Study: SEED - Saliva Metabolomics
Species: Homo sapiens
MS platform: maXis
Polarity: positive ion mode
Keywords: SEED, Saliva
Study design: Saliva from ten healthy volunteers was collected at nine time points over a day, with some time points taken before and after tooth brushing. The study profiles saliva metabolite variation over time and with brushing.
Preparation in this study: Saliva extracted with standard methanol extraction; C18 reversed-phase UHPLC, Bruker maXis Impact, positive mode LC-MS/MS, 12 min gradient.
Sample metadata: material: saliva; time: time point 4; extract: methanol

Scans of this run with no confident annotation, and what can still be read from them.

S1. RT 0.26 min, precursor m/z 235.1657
mz:70.066 int:8 "C4H8N+", mz:72.081 int:65 "C4H10N+",
mz:84.081 int:26 "C5H10N+", mz:95.050 int:6 "C6H7O+",
mz:96.081 int:5 "C6H10N+", mz:110.061 int:28 "C6H8NO+",
mz:112.076 int:7 "C6H10NO+", mz:113.085 int:4,
mz:114.091 int:21 "C6H12NO+", mz:118.087 int:6 "C5H12NO2+",
mz:126.091 int:11 "C7H12NO+", mz:140.108 int:11 "C8H14NO+ (C2H9NO3 lost)",
mz:142.086 int:33 "C7H12NO2+ (C3H11NO2 lost)", mz:144.102 int:7 "C7H14NO2+ (C3H9NO2 lost)",
mz:164.107 int:11 "C10H14NO+ (H9NO3 lost)", mz:182.118 int:67 "C10H16NO2+ (2 H2O + NH3 lost)",
mz:183.123 int:5, mz:196.878 int:4,
mz:199.144 int:9 "C10H19N2O2+ (2 H2O lost)", mz:200.128 int:100 "C10H18NO3+ (H2O + NH3 lost)",
mz:201.131 int:8, mz:218.136 int:3,
mz:235.164 int:4 "C10H23N2O4+ (precursor)"
Which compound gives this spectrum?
C10H23N2O4+; most likely C10H22N2O4 as [M+H]+. No structure assigned. (p = 0.80).
Ranked candidates for C10H22N2O4 [M+H]+: CC1OC(O)C(NCCCCN)C(O)C1O (in silico) (0.08); CC(O)C(O)C(O)C(C=O)NCCCCN (in silico) (0.03); other (0.89)

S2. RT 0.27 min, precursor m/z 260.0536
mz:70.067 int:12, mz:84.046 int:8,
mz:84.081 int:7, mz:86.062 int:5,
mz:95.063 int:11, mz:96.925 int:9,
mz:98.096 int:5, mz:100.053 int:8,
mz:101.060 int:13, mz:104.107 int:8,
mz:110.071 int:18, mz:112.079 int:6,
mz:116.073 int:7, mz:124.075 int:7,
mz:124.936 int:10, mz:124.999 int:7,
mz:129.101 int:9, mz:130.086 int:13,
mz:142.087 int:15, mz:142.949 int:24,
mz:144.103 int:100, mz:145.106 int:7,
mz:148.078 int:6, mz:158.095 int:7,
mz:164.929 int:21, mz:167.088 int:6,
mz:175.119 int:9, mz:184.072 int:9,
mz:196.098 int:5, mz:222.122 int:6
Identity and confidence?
By mass alone: 110.071 C5H8N3+, 104.107 C5H14NO+.

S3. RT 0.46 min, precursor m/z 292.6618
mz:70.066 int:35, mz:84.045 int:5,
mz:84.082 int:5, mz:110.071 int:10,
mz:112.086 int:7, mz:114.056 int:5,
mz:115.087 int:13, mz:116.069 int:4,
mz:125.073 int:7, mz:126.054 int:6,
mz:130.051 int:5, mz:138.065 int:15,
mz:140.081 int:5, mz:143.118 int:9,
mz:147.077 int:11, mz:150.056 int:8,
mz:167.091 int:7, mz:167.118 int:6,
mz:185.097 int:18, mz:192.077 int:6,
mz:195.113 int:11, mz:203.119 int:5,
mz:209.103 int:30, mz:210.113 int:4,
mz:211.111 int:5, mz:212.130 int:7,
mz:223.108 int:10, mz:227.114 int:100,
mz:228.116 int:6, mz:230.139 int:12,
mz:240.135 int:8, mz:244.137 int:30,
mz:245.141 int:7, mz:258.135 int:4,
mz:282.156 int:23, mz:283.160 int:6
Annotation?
By mass alone: 70.066 C4H8N+.
